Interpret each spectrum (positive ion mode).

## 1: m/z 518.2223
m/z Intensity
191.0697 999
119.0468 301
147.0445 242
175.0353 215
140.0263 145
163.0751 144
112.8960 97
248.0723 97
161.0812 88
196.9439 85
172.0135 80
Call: C23H36NO12+; most likely C23H36NO12 as [M]+. No structure assigned. Observed at 0.8 min.

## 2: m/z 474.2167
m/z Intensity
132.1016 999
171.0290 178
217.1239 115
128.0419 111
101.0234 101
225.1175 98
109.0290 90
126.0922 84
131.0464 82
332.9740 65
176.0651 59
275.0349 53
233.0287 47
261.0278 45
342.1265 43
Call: Fragments with one fitting formula: 126.0922 C7H12NO+, 109.0290 C6H5O2+, 101.0234 C4H5O3+. Observed at 1.1 min.

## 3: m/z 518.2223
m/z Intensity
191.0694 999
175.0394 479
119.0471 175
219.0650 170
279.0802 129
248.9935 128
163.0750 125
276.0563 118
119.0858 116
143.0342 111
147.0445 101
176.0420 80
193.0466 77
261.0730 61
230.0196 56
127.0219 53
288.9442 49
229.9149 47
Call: C23H36NO12+; most likely C23H36NO12 as [M]+. No structure assigned. Observed at 1.1 min.

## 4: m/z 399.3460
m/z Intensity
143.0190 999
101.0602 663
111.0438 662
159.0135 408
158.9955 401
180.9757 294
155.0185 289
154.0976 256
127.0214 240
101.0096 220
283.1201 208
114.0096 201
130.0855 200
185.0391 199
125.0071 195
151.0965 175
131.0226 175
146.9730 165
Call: Best ion formula, uncertain: C24H47O4+. This scan alone may not settle the call. Much of the strong signal is not assigned to this ion. Observed at 1.2 min.

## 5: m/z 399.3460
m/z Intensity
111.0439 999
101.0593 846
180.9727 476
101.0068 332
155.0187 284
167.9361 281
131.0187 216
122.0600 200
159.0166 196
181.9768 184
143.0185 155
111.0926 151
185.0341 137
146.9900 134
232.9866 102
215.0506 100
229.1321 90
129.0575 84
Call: Best ion formula, uncertain: C24H47O4+. Much of the strong signal is not assigned to this ion. Observed at 1.3 min.

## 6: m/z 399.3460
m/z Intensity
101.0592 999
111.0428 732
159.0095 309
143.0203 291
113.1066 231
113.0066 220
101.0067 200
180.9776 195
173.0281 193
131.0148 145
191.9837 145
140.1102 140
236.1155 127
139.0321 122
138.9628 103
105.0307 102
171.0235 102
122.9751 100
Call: Best ion formula, uncertain: C24H47O4+. Much of the strong signal is not assigned to this ion. Observed at 1.3 min.

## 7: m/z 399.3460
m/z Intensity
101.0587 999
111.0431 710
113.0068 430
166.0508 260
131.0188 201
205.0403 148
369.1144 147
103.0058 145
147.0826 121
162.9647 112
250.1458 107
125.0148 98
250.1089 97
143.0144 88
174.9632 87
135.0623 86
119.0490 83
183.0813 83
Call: Best ion formula, uncertain: C24H47O4+. Class: Fatty Acyls. Observed at 1.4 min.
Candidates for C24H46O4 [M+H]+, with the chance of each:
- bis(7-methyloctyl) hexanedioate, CC(C)CCCCCCOC(=O)CCCCC(=O)OCCCCCCC(C)C (13%)
- 6-octadecoxy-6-oxohexanoic acid, CCCCCCCCCCCCCCCCCCOC(=O)CCCCC(=O)O (6%)
- dinonyl hexanedioate, CCCCCCCCCOC(=O)CCCCC(=O)OCCCCCCCCC (4%)
- not listed (77%)

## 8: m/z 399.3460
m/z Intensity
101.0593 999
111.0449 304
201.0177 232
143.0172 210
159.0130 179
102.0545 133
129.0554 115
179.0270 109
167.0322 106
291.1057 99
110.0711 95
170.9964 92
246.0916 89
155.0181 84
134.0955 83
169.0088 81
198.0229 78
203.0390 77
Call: Best ion formula, uncertain: C24H47O4+. Class: Fatty Acyls. Observed at 1.4 min.
Candidates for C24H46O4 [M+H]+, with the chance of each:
- bis(7-methyloctyl) hexanedioate, CC(C)CCCCCCOC(=O)CCCCC(=O)OCCCCCCC(C)C (10%)
- 6-octadecoxy-6-oxohexanoic acid, CCCCCCCCCCCCCCCCCCOC(=O)CCCCC(=O)O (8%)
- dinonyl hexanedioate, CCCCCCCCCOC(=O)CCCCC(=O)OCCCCCCCCC (5%)
- 6-(16-methylheptadecoxy)-6-oxohexanoic acid, CC(C)CCCCCCCCCCCCCCCOC(=O)CCCCC(=O)O (4%)
- not listed (73%)

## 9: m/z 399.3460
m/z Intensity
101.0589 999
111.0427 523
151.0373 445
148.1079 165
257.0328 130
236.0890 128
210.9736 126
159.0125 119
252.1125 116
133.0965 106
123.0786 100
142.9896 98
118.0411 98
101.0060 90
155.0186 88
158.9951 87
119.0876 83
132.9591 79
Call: Best ion formula, uncertain: C24H47O4+. Class: Fatty Acyls. Observed at 1.4 min.
Candidates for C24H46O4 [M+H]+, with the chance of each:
- bis(7-methyloctyl) hexanedioate, CC(C)CCCCCCOC(=O)CCCCC(=O)OCCCCCCC(C)C (15%)
- 6-octadecoxy-6-oxohexanoic acid, CCCCCCCCCCCCCCCCCCOC(=O)CCCCC(=O)O (5%)
- dinonyl hexanedioate, CCCCCCCCCOC(=O)CCCCC(=O)OCCCCCCCCC (4%)
- 6-(16-methylheptadecoxy)-6-oxohexanoic acid, CC(C)CCCCCCCCCCCCCCCOC(=O)CCCCC(=O)O (3%)
- not listed (73%)

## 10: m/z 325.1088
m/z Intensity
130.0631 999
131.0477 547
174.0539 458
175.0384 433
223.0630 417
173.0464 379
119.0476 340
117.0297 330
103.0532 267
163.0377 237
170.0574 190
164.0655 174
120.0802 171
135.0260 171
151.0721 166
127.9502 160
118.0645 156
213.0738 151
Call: Fragments with one fitting formula: 120.0802 C8H10N+, 118.0645 C8H8N+. Possible markers: 120.0802 (phenylalanine immonium). Observed at 1.5 min.

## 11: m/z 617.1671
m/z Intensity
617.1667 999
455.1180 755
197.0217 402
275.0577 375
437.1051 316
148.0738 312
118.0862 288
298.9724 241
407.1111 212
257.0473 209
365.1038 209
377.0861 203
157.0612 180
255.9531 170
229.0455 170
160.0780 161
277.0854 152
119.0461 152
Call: Best ion formula, uncertain: C24H34NaO17+. Observed at 1.5 min.

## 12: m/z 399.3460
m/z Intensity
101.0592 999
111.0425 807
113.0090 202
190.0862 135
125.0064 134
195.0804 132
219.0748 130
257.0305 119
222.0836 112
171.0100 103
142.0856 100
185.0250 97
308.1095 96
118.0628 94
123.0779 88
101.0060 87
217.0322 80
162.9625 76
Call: Best ion formula, uncertain: C24H47O4+. Observed at 1.5 min.
Candidates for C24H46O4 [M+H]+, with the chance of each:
- bis(7-methyloctyl) hexanedioate, CC(C)CCCCCCOC(=O)CCCCC(=O)OCCCCCCC(C)C (15%)
- 6-octadecoxy-6-oxohexanoic acid, CCCCCCCCCCCCCCCCCCOC(=O)CCCCC(=O)O (4%)
- dinonyl hexanedioate, CCCCCCCCCOC(=O)CCCCC(=O)OCCCCCCCCC (4%)
- 6-(16-methylheptadecoxy)-6-oxohexanoic acid, CC(C)CCCCCCCCCCCCCCCOC(=O)CCCCC(=O)O (3%)
- not listed (74%)

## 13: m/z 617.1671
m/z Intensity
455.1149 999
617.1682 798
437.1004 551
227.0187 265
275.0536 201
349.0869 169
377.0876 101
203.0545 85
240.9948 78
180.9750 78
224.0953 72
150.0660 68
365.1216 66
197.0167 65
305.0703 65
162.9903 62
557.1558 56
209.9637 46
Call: C24H34NaO17+; most likely C24H34O17 as [M+Na]+. No structure assigned. This scan alone may not settle the call. Observed at 1.5 min.

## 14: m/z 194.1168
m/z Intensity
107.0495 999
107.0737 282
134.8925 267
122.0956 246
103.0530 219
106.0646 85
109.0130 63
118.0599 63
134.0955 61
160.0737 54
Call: C11H16NO2+; most likely C11H15NO2 as [M+H]+. No structure assigned. Observed at 1.7 min.

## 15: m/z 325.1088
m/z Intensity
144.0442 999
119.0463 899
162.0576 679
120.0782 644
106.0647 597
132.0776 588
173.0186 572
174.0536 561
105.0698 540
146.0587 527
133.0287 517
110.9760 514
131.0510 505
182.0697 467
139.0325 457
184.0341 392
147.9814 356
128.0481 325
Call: Fragments with one fitting formula: 106.0647 C7H8N+, 105.0698 C8H9+. Observed at 1.7 min.

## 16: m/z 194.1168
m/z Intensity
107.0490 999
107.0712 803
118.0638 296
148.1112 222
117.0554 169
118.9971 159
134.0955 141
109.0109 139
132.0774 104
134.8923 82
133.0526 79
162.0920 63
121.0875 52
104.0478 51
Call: C11H16NO2+; most likely C11H15NO2 as [M+H]+. No structure assigned. Observed at 1.7 min.
Candidates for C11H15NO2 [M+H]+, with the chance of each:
- N-(2,6-dimethylphenyl)-2-hydroxypropanamide, Cc1cccc(C)c1NC(=O)C(C)O (19%)
- not listed (81%)

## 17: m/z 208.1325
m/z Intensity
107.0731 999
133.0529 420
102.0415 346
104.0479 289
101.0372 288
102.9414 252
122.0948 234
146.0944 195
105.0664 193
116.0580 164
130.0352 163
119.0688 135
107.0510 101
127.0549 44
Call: Best ion formula, uncertain: C12H18NO2+. Observed at 1.7 min.

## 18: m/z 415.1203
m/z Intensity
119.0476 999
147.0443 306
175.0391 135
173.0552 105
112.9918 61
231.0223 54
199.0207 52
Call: Formula candidates: C14H27N2O8S2+, score 0.10. Observed at 1.8 min.

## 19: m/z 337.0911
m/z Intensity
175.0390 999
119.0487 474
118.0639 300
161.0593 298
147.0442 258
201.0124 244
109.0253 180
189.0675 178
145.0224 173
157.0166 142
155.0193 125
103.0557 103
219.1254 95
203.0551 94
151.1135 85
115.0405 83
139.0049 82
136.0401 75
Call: Best ion formula, uncertain: C16H17O8+. This scan alone may not settle the call. Observed at 1.8 min.

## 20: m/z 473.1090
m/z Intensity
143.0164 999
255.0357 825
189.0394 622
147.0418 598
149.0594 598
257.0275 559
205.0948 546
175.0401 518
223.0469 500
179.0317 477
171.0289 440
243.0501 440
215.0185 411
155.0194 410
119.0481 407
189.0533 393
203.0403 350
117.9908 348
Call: Not annotated. Observed at 1.8 min.

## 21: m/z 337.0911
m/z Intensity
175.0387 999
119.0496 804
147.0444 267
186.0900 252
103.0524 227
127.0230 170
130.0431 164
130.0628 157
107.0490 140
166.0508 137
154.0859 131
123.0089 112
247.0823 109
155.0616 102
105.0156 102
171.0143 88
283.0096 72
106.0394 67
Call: Best ion formula, uncertain: C16H17O8+. Observed at 1.8 min.

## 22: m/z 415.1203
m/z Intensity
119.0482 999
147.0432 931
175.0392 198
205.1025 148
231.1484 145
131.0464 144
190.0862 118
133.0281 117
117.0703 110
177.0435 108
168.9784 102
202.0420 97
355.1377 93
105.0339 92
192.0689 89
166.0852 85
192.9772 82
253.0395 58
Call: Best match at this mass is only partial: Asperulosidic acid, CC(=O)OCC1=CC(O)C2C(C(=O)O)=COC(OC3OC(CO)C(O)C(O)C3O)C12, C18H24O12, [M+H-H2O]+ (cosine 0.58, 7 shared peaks). Formula candidates: C18H24KN4O3S+, score 0.76. The first would be C18H24N4O3S as [M+K]+. Fragments with one fitting formula: 117.0703 C9H9+. Observed at 1.8 min.

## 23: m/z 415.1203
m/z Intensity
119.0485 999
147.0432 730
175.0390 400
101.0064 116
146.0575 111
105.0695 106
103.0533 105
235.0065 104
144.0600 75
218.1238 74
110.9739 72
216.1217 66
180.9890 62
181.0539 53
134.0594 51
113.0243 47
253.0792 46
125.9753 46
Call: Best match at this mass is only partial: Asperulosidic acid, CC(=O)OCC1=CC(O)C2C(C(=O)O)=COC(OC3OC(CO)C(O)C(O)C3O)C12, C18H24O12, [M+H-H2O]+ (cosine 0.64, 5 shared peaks). Formula candidates: C14H27N2O8S2+, score 0.19. Fragments with one fitting formula: 105.0695 C8H9+. Observed at 1.8 min.

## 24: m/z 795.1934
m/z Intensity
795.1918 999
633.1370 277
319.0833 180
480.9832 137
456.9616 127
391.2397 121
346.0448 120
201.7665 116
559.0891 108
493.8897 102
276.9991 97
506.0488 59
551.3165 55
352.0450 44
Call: Best ion formula, uncertain: C33H40NaO21+. Observed at 1.8 min.

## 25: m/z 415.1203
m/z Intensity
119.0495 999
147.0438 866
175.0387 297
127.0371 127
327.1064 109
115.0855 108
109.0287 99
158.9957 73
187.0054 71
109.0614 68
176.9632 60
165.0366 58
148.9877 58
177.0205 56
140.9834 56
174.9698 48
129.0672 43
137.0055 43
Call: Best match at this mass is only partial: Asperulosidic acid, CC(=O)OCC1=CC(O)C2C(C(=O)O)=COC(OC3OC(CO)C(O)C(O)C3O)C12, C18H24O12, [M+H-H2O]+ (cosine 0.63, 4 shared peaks). Fragments with one fitting formula: 115.0855 C5H11N2O+. Observed at 1.9 min.

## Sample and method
Species: Oldenlandia diffusa
Acquired on: 6545 Q-TOF LC/MS
Preparation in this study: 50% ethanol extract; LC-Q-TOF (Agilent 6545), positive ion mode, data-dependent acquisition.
Material: herbal medicine (traditional Chinese medicine) extract
Extract: 50% ethanol
Project: TCM BHSSC 50% EtOH extract Positive ion data
MassIVE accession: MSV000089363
